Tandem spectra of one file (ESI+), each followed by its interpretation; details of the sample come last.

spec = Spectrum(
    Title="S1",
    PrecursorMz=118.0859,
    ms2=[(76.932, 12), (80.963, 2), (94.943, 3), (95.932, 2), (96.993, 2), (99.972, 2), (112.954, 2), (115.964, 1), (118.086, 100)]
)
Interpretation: Tentative composition C5H12NO2+. A better scan would help confirm this. Eluted at 615 s.

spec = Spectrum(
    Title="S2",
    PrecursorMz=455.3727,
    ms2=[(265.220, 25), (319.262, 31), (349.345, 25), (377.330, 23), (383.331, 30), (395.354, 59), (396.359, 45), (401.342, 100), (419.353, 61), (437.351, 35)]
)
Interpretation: Tentative composition C27H51O5+. Eluted at 616 s.

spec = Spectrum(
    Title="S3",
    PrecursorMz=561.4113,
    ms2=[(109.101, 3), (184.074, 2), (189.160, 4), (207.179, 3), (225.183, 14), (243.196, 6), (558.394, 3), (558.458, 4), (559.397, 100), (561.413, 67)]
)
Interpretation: Tentative composition C32H58NaO6+. Another ion of the same compound would help confirm this. Eluted at 618 s.

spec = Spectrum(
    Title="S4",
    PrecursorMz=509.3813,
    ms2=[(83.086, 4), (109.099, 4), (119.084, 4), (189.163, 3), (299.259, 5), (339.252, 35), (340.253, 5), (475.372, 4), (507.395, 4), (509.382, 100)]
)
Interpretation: Tentative composition C30H53O6+. A better scan would help confirm this. Estimated probability 0.77. Eluted at 618 s.
Peak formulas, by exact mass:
- 83.086 C6H11+
- 119.084 C9H11+
- 189.163 C14H21+
- 339.252 C20H35O4+
- 509.382 precursor

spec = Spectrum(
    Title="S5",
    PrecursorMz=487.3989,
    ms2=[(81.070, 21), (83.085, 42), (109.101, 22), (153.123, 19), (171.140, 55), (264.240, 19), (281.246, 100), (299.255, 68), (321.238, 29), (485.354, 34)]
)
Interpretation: Tentative composition C28H55O6+. Much of the strong signal is not assigned to this ion. Eluted at 618 s.

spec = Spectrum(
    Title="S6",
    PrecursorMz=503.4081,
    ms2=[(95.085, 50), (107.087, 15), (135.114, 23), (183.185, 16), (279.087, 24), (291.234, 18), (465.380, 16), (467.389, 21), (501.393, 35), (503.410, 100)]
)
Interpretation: Tentative composition C32H55O4+. A better scan would help confirm this. Eluted at 619 s.

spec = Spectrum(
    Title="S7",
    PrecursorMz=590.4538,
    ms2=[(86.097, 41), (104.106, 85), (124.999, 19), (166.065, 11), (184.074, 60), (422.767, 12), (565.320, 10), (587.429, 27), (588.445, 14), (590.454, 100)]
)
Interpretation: Tentatively the lipid LPC O-24:2 (C32H64NO6P, [M+H]+). Estimated probability 0.64. Eluted at 622 s.
Peak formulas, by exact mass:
- 86.097 C5H12N+
- 104.106 C5H14NO+
- 124.999 C2H6O4P+
- 166.065 C12H8N+
- 184.074 C5H15NO4P+
- 590.454 precursor

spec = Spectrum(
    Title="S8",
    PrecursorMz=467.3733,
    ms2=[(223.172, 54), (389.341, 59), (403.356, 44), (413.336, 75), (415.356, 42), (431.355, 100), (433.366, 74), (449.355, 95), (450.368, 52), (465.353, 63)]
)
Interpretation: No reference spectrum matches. Formula: undetermined. Eluted at 622 s.

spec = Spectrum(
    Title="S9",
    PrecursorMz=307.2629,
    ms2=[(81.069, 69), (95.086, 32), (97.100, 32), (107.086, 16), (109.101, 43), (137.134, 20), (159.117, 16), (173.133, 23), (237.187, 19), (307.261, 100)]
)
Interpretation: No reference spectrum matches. Formula: undetermined. By mass alone: 109.101 C8H13+, 107.086 C8H11+, 81.069 C6H9+. Eluted at 623 s.

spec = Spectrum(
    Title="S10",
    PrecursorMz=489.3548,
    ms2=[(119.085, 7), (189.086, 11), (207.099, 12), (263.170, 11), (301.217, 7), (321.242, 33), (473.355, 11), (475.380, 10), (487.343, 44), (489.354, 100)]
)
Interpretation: Tentative composition C28H50NaO5+. Another ion of the same compound would help confirm this. Eluted at 623 s.

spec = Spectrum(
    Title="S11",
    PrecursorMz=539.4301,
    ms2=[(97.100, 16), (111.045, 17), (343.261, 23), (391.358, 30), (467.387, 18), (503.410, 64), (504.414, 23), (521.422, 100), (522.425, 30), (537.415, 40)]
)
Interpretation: Tentative composition C32H59O6+. Eluted at 626 s.

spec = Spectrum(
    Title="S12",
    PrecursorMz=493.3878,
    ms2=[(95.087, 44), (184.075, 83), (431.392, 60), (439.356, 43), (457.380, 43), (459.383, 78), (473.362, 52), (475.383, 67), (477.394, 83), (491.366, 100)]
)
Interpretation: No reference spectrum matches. Formula: undetermined. Neutral losses: 3 H2O to 439.356. Eluted at 626 s.

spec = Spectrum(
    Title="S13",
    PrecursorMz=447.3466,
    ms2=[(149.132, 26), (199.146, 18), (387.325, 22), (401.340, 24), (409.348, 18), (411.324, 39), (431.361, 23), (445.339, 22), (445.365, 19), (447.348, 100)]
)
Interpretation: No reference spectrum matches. Formula candidates: C28H47O4+, score 0.70. If right, neutral C28H46O4, [M+H]+. Assuming C28H47O4+: peaks explained: 411.324 C28H43O2+, 401.340 C27H45O2+, 387.325 C26H43O2+, 149.132 C11H17+. Neutral losses: 2 H2O to 411.324, CH2O2 to 401.340, C2H4O2 to 387.325. Eluted at 627 s.

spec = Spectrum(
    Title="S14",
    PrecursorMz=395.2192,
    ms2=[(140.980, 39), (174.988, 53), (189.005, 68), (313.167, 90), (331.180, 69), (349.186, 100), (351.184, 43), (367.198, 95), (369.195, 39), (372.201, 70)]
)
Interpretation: Reads as iron adduct ion (FeC17H38N3O2Na+). Estimated probability 0.70. Eluted at 634 s.

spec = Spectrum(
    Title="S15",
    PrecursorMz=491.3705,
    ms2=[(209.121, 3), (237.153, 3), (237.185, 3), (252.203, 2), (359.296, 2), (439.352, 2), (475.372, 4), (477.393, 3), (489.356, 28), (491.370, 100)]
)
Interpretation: Tentative composition C28H52NaO5+. A better scan would help confirm this. Eluted at 635 s.

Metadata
Source: Homo sapiens
Instrument: maXis 4G
Preparation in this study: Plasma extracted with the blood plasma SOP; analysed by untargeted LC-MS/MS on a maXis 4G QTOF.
Clinical group: healthy
Material: blood plasma
Title: Nobel twin study blood plasma
MassIVE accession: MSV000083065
